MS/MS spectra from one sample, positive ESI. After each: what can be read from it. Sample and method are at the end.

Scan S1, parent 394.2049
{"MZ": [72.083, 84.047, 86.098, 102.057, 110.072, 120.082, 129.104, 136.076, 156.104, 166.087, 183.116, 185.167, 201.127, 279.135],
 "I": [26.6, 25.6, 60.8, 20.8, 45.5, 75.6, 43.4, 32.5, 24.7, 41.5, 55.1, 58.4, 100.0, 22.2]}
Not annotated. Eluted at 2.8 min.

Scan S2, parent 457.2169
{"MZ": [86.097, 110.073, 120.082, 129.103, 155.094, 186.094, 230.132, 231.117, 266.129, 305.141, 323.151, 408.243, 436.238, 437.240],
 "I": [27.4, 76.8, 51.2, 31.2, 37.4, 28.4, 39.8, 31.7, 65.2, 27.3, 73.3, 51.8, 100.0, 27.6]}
Fragments with one fitting formula: 86.097 C5H12N+. Often a marker: 86.097 (leucine or isoleucine immonium); isomers are possible. Eluted at 2.8 min.

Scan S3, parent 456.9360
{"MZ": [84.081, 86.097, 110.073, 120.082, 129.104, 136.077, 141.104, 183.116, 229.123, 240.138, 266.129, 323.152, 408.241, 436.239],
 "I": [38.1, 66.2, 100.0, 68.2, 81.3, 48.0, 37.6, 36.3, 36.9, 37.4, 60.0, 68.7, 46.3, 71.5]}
Fragments with one fitting formula: 86.097 C5H12N+, 84.081 C5H10N+. Often a marker: 86.097 (leucine or isoleucine immonium), 84.081 (lysine or pipecolate immonium); isomers are possible. Eluted at 2.8 min.

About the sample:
Sample origin: Mus musculus
MS platform: impact
Preparation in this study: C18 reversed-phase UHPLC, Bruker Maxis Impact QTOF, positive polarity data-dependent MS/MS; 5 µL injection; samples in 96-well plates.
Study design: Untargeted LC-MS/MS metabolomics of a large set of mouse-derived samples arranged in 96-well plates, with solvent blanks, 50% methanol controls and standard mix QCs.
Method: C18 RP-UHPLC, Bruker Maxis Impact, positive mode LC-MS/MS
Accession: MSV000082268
